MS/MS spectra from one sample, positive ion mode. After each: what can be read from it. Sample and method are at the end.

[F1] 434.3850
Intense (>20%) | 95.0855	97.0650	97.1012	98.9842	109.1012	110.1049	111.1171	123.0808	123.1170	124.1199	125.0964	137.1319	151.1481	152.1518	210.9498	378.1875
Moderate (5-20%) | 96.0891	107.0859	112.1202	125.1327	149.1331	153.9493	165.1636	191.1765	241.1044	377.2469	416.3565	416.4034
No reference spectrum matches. No formula scored well. Low-mass fragments fit 165.1636 C12H21+, 151.1481 C11H19+, 149.1331 C11H17+, 125.1327 C9H17+, 123.1170 C9H15+, 111.1171 C8H15+, 109.1012 C8H13+, 107.0859 C8H11+, 97.1012 C7H13+, 95.0855 C7H11+. Elutes at 1711 s.

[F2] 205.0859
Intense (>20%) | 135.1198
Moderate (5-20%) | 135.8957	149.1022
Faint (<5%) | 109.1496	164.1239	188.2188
The ion is C12H13O3+. A better scan would help confirm this. Some main peaks are unassigned, so the spectrum may be mixed. Elutes at 1669 s.

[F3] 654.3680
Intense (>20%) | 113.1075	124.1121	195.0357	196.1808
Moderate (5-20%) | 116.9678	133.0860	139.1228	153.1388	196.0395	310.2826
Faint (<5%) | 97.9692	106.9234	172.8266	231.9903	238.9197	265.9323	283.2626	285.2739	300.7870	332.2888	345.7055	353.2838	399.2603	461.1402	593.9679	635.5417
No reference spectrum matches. No formula scored well. Low-mass fragments fit 153.1388 C9H17N2+, 139.1228 C8H15N2+, 124.1121 C8H14N+, 113.1075 C6H13N2+. Elutes at 1692 s.

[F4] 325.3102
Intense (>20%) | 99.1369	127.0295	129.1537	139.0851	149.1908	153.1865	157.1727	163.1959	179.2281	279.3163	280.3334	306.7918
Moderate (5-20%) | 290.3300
The ion is C21H41O2+. A better scan would help confirm this. Some main peaks are unassigned, so the spectrum may be mixed. Elutes at 1676 s.

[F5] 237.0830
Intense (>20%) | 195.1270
Probably not a sample metabolite as such: calcium adduct ion, CaC8H21O3S+. A better scan would help confirm this. Elutes at 1668 s.

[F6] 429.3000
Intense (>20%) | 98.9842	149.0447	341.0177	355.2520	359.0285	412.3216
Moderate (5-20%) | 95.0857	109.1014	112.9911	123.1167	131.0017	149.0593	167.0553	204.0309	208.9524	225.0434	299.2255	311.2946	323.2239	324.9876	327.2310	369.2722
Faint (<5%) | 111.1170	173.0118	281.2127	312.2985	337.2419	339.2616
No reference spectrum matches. No formula scored well. Low-mass fragments fit 123.1167 C9H15+, 109.1014 C8H13+, 95.0857 C7H11+. Elutes at 1676 s.

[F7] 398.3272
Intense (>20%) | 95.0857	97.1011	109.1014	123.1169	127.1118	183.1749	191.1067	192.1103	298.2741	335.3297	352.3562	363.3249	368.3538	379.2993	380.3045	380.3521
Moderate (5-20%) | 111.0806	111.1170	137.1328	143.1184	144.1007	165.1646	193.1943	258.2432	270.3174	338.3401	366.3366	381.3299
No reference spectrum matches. No formula scored well. Low-mass fragments fit 165.1646 C12H21+, 137.1328 C10H17+, 123.1169 C9H15+, 111.1170 C8H15+, 109.1014 C8H13+, 97.1011 C7H13+, 95.0857 C7H11+. Elutes at 1674 s.

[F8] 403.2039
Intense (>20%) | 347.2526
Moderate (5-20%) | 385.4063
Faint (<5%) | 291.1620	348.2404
Ion formula probably C23H32O4P+. A better scan would help confirm this. Some main peaks are unassigned, so the spectrum may be mixed. Elutes at 1681 s.

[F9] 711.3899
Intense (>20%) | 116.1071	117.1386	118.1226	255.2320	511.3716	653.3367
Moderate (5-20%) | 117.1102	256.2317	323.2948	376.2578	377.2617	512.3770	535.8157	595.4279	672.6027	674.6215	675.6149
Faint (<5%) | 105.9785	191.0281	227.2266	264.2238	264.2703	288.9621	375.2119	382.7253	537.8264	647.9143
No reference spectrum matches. No formula scored well. Low-mass fragments fit 118.1226 C6H16NO+, 117.1386 C6H17N2+. Elutes at 1712 s.

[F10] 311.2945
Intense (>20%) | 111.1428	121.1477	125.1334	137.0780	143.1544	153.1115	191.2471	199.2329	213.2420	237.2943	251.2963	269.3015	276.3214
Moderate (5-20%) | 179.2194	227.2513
Ion formula probably C20H39O2+. Some main peaks are unassigned, so the spectrum may be mixed. Elutes at 1703 s.

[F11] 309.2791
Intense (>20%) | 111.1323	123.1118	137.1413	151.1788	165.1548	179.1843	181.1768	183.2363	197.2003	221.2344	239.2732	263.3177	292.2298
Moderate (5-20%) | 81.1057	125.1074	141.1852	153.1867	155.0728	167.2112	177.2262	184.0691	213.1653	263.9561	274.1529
The ion is C20H37O2+. A better scan would help confirm this. Some main peaks are unassigned, so the spectrum may be mixed. Elutes at 1663 s.

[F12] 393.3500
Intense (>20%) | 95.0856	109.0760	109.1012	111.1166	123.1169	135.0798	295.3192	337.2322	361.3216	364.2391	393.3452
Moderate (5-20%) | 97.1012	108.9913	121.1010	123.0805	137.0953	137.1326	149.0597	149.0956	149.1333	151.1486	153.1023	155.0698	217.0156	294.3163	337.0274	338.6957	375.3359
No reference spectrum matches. No formula scored well. Low-mass fragments fit 151.1486 C11H19+, 149.1333 C11H17+, 137.1326 C10H17+, 123.1169 C9H15+, 121.1010 C9H13+, 111.1166 C8H15+, 109.1012 C8H13+, 109.0760 C6H9N2+, 97.1012 C7H13+, 95.0856 C7H11+. Elutes at 1670 s.

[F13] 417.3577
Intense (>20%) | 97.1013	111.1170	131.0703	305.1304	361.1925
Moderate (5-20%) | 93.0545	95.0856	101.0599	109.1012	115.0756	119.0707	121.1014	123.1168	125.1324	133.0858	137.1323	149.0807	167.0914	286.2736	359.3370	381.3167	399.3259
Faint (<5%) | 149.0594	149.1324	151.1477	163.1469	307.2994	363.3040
Ion formula probably C24H49O5+. Elutes at 1710 s.
Peak assignments: 93.0545 C3H9O3+ | 95.0856 C7H11+ | 97.1013 C7H13+ | 101.0599 C5H9O2+ | 109.1012 C8H13+ | 111.1170 C8H15+ | 115.0756 C6H11O2+ | 119.0707 C5H11O3+ | 121.1014 C9H13+ | 123.1168 C9H15+ | 125.1324 C9H17+ | 131.0703 C6H11O3+ | 137.1323 C10H17+ | 149.0807 C6H13O4+ | 167.0914 C6H15O5+
Structure candidates for C24H48O5 [M+H]+, most likely first: CCCCCCCCC=CCCCCCCCCOCC(O)COCC(O)CO, p=0.44 | not listed, p=0.56

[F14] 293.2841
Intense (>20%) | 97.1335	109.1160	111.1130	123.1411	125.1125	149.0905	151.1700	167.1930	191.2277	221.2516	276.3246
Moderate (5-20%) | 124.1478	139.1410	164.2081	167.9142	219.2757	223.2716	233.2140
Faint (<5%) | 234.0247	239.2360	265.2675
The ion is C20H37O+. A better scan would help confirm this. Some main peaks are unassigned, so the spectrum may be mixed. Elutes at 1708 s.

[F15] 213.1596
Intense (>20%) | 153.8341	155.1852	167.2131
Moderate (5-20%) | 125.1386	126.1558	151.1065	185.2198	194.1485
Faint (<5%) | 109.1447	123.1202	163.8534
The ion is C11H21N2O2+. A better scan would help confirm this. Some main peaks are unassigned, so the spectrum may be mixed. Elutes at 1700 s.

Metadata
Organism or sample type: Homo sapiens
Mass spectrometer: LTQ Orbitrap Velos
Preparation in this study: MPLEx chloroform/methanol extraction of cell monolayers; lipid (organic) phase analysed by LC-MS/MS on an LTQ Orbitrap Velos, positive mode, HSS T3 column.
Sample metadata: treatment: mock infection; material: primary human airway epithelial cells; time: 24 h; method: lipidomics LC-MS/MS positive mode, HSS T3 column, LTQ Orbitrap Velos
Title: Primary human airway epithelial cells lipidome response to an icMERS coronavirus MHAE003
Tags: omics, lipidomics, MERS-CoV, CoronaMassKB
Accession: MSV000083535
